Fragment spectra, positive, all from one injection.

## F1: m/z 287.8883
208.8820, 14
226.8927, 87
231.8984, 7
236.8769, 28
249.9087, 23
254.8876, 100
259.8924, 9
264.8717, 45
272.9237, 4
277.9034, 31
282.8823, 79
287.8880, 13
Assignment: Reads as inorganic or metal-containing ion. Estimated probability 0.80. Elutes at 14.1 min.

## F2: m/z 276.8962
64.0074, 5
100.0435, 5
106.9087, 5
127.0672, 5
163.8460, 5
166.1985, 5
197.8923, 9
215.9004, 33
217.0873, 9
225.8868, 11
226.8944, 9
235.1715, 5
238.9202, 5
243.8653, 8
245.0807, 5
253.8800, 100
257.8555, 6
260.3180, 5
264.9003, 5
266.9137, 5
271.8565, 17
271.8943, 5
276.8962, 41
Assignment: Reads as inorganic or metal-containing ion. Estimated probability 0.80. Elutes at 14.1 min.

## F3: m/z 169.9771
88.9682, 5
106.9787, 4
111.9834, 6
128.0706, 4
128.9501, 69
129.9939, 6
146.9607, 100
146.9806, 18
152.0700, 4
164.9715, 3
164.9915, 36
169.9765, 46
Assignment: Reads as inorganic or metal-containing ion. Estimated probability 0.80. Elutes at 14.2 min.

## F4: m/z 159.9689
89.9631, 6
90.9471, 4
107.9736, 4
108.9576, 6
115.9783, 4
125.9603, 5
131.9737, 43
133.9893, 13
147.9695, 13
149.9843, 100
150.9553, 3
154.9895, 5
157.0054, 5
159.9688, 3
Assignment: Reads as inorganic or metal-containing ion. Estimated probability 0.80. Elutes at 14.1 min.

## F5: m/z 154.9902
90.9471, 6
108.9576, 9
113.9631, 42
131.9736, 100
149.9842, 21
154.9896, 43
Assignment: Reads as inorganic or metal-containing ion. Estimated probability 0.80. Elutes at 14.2 min.

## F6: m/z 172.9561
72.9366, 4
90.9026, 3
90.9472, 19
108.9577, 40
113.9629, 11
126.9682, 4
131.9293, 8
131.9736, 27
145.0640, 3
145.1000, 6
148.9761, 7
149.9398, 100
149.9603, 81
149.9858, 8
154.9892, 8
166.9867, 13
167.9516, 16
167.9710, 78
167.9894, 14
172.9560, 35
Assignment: Reads as inorganic or metal-containing ion. Estimated probability 0.80. Elutes at 14.3 min.

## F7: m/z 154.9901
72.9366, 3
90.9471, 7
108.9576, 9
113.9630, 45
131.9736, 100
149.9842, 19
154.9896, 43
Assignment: Reads as inorganic or metal-containing ion. Estimated probability 0.80. Elutes at 14.2 min.

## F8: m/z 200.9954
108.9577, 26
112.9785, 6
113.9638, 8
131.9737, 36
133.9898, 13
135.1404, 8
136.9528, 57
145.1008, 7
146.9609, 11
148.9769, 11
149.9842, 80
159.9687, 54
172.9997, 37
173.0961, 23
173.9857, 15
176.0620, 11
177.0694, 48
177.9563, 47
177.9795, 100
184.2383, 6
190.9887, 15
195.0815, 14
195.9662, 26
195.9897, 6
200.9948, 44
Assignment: Mass differences fit CO to 172.9997. Formula: undetermined. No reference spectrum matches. Elutes at 14.3 min.

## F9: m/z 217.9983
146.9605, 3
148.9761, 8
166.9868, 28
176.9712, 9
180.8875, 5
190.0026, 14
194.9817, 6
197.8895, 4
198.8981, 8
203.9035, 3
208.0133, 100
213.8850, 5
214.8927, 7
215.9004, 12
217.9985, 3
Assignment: Reads as inorganic or metal-containing ion. Estimated probability 0.80. Elutes at 14.2 min.

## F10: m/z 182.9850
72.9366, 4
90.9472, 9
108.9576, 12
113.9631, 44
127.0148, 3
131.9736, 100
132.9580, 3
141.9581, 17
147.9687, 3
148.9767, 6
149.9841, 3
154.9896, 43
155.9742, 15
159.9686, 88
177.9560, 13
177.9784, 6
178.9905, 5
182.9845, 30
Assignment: Reads as inorganic or metal-containing ion. Estimated probability 0.80. Elutes at 14.2 min.

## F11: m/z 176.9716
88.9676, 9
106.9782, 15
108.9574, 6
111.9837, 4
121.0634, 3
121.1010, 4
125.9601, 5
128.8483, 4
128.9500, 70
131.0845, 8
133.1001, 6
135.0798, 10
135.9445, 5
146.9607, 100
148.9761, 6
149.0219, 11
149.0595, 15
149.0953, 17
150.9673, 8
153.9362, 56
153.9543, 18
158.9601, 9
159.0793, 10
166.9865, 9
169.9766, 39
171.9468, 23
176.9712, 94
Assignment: Reads as inorganic or metal-containing ion. This scan alone may not settle the call. Estimated probability 0.78. Elutes at 14.1 min.

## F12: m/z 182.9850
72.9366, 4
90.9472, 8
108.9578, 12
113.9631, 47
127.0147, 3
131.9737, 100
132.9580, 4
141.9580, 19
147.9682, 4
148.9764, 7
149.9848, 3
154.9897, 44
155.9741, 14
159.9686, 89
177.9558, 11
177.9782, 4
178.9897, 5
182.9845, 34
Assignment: Reads as inorganic or metal-containing ion. Estimated probability 0.80. Elutes at 14.2 min.

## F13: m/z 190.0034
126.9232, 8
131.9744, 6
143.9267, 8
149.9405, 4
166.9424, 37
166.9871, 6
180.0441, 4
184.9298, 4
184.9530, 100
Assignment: Reads as inorganic or metal-containing ion. Estimated probability 0.80. Elutes at 14.2 min.

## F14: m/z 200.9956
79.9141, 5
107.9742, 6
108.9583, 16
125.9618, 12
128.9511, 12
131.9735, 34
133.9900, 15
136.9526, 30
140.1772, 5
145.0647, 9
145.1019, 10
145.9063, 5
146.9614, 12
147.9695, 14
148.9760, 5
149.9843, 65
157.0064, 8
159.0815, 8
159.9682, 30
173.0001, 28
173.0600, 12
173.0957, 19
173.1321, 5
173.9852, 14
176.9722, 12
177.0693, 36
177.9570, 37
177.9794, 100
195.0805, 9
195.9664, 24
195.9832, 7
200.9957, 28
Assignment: Mass differences fit HCN to 173.9852, CO to 173.0001. Formula: undetermined. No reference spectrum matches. Elutes at 14.2 min.

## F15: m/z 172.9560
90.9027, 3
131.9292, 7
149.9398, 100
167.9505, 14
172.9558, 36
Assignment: Reads as inorganic or metal-containing ion. Estimated probability 0.80. Elutes at 14.0 min.

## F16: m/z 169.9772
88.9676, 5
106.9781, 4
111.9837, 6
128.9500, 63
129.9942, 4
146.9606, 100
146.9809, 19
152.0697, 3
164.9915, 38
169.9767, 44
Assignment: Reads as inorganic or metal-containing ion. Estimated probability 0.80. Elutes at 14.2 min.

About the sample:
Source given for the study: environmental samples
Acquired on: LTQ Orbitrap Elite
Setting: coastal pier, diel sampling
Method: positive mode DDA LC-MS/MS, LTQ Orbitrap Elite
Extract: PPL solid-phase extraction
Material: seawater dissolved organic matter
Data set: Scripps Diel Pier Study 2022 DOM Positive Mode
